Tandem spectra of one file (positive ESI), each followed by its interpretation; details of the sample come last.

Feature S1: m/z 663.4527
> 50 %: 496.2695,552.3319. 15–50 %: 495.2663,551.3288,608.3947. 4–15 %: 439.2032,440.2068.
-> [M+H]+ of C42H63O4P, probably Tris(2,4-di-tert-butylphenyl)phosphate, CC(C)(C)c1ccc(OP(=O)(Oc2ccc(C(C)(C)C)cc2C(C)(C)C)Oc2ccc(C(C)(C)C)cc2C(C)(C)C)c(C(C)(C)C)c1. Elutes at 1268 s.

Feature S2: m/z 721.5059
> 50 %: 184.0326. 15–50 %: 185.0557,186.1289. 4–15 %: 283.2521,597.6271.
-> Ion formula probably C38H73O12+. A better scan would help confirm this. Elutes at 1275 s.

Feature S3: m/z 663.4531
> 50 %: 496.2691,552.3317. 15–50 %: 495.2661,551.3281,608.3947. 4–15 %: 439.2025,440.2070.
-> [M+H]+ of C42H63O4P, probably Tris(2,4-di-tert-butylphenyl)phosphate, CC(C)(C)c1ccc(OP(=O)(Oc2ccc(C(C)(C)C)cc2C(C)(C)C)Oc2ccc(C(C)(C)C)cc2C(C)(C)C)c(C(C)(C)C)c1. Elutes at 1276 s.

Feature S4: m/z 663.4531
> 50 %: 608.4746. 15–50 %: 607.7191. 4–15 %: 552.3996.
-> Ion formula C42H64O4P+; adduct and structure open. A better scan would help confirm this. Elutes at 1277 s.

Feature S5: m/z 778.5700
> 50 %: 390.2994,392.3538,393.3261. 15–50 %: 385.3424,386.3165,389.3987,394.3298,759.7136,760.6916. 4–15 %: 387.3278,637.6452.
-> Ion formula probably C45H81NO7P+. A better scan would help confirm this. Elutes at 1293 s.

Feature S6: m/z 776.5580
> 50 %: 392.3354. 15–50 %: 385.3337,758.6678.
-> Ion formula C45H79NO7P+; adduct and structure open. A better scan would help confirm this. Elutes at 1298 s.

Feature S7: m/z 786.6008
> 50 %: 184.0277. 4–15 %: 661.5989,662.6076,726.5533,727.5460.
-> Ion formula probably C44H85NO8P+. A better scan would help confirm this. Confidence 0.75. Elutes at 1299 s.
Peaks: m/z 726.5533 C42H79O7P+•; m/z 662.6076 C42H80NO4+ loss of C2H5O4P; m/z 184.0277 C8H9O3P+•

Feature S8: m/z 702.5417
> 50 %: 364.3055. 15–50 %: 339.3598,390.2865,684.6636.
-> Ion formula C39H77NO7P+; adduct and structure open. A better scan would help confirm this. Elutes at 1306 s.

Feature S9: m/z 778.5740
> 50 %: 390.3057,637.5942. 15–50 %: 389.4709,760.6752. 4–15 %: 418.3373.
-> Likely formula C45H82NO8P ([M+H-H2O]+, ion C45H81NO7P+). Elutes at 1308 s.

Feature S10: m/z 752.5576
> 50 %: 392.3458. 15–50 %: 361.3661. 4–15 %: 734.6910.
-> Ion formula probably C43H79NO7P+. A better scan would help confirm this. Elutes at 1311 s.

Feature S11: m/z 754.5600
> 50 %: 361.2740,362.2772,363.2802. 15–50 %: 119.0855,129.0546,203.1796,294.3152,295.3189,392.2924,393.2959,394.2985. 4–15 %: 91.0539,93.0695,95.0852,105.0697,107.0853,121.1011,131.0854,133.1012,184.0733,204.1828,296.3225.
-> Small ions: 133.1012 C10H13+, 131.0854 C10H11+, 129.0546 C6H9O3+, 121.1011 C9H13+, 119.0855 C9H11+, 107.0853 C8H11+, 105.0697 C8H9+, 95.0852 C7H11+, 93.0695 C7H9+, 91.0539 C7H7+. No formula scored well. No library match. Elutes at 1311 s.

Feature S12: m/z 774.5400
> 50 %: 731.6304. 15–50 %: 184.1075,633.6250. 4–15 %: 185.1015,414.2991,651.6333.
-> Ion formula probably C43H78NNaO7P+. A better scan would help confirm this. Much of the strong signal is not assigned to this ion. Elutes at 1316 s.

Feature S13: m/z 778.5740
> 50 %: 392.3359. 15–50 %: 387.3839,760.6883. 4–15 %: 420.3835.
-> Ion formula probably C45H81NO7P+. A better scan would help confirm this. Elutes at 1344 s.

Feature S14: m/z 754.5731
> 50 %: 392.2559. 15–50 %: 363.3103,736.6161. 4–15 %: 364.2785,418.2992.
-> Ion formula probably C43H81NO7P+. A better scan would help confirm this. Confidence 0.70. Elutes at 1346 s.
Peaks: m/z 392.2559 C19H39NO5P+

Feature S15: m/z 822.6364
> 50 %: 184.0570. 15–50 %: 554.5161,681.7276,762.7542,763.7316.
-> Ion formula probably C48H89NO7P+. A better scan would help confirm this. Elutes at 1348 s.

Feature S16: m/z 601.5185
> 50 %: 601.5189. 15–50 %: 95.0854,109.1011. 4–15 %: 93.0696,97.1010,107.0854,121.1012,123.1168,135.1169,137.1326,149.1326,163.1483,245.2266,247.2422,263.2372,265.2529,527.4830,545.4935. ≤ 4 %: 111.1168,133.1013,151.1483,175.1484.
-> Ion formula probably C39H69O4+. Confidence 0.85. Elutes at 1351 s.
Peaks: m/z 601.5189 C39H69O4+ precursor; m/z 545.4935 C36H65O3+ loss of C3H4O; m/z 527.4830 C36H63O2+ loss of C3H6O2; m/z 265.2529 C18H33O+; m/z 263.2372 C18H31O+; m/z 247.2422 C18H31+; m/z 245.2266 C18H29+; m/z 175.1484 C13H19+; m/z 163.1483 C12H19+; m/z 151.1483 C11H19+; m/z 149.1326 C11H17+; m/z 137.1326 C10H17+; m/z 135.1169 C10H15+; m/z 133.1013 C10H13+; m/z 123.1168 C9H15+; m/z 121.1012 C9H13+; m/z 111.1168 C8H15+; m/z 109.1011 C8H13+; m/z 107.0854 C8H11+; m/z 97.1010 C7H13+; m/z 95.0854 C7H11+; m/z 93.0696 C7H9+

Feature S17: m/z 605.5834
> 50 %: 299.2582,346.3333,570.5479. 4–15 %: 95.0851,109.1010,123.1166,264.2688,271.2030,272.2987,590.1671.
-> Mass differences fit H2O + NH3 to 570.5479. Small ions: 123.1166 C9H15+, 109.1010 C8H13+, 95.0851 C7H11+. No formula scored well. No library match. Elutes at 1361 s.

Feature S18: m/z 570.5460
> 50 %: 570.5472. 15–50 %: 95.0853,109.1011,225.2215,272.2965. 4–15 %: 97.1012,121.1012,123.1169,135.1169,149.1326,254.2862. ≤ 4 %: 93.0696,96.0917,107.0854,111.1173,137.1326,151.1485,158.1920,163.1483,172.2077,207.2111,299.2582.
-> Ion formula probably C35H72NO4+. A better scan would help confirm this. Confidence 0.77. Elutes at 1362 s.
Peaks: m/z 570.5472 C35H72NO4+ precursor; m/z 299.2582 C18H35O3+; m/z 225.2215 C15H29O+; m/z 207.2111 C15H27+; m/z 163.1483 C12H19+; m/z 151.1485 C11H19+; m/z 149.1326 C11H17+; m/z 137.1326 C10H17+; m/z 135.1169 C10H15+; m/z 123.1169 C9H15+; m/z 121.1012 C9H13+; m/z 111.1173 C8H15+; m/z 109.1011 C8H13+; m/z 107.0854 C8H11+; m/z 97.1012 C7H13+; m/z 95.0853 C7H11+; m/z 93.0696 C7H9+

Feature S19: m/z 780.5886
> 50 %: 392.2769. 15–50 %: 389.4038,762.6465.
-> Ion formula C45H83NO7P+; adduct and structure open. A better scan would help confirm this. Elutes at 1364 s.

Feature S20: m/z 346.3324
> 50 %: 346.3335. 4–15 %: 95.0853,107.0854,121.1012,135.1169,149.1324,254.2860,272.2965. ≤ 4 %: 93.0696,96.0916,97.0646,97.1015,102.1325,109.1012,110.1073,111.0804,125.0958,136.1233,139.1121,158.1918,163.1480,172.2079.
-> Small ions: 139.1121 C9H15O+, 135.1169 C10H15+, 125.0958 C8H13O+, 121.1012 C9H13+, 111.0804 C7H11O+, 109.1012 C8H13+, 107.0854 C8H11+, 97.1015 C7H13+, 97.0646 C6H9O+, 95.0853 C7H11+, 93.0696 C7H9+. Formula candidates: C20H44NO3+ (score 0.22, explains 70%). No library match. Elutes at 1364 s.

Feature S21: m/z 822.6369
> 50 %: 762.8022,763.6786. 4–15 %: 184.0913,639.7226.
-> Ion formula probably C48H89NO7P+. A better scan would help confirm this. Much of the strong signal is not assigned to this ion. Elutes at 1369 s.

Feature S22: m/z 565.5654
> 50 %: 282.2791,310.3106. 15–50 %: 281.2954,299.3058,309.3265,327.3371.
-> [M+H]+ of C36H72N2O2; probably N-[2-(hexadecanoylamino)ethyl]octadecanamide, CCCCCCCCCCCCCCCCCC(=O)NCCNC(=O)CCCCCCCCCCCCCCC or a near isomer. Class: Fatty Acyls. Confidence 0.73. Elutes at 1372 s.
Peaks: m/z 327.3371 C20H43N2O+; m/z 310.3106 C20H40NO+; m/z 309.3265 C20H41N2+; m/z 299.3058 C18H39N2O+; m/z 282.2791 C18H36NO+; m/z 281.2954 C18H37N2+
Possible structures for C36H72N2O2 [M+H]+ (probability): N-[2-(hexadecanoylamino)ethyl]octadecanamide, CCCCCCCCCCCCCCCCCC(=O)NCCNC(=O)CCCCCCCCCCCCCCC, p=0.73; something else, p=0.27

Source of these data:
Source: Homo sapiens
Mass spectrometer: LTQ Velos ETD
Clinical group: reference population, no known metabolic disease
Material: blood plasma
Method: LC-MS/MS lipidomics positive mode
Dataset: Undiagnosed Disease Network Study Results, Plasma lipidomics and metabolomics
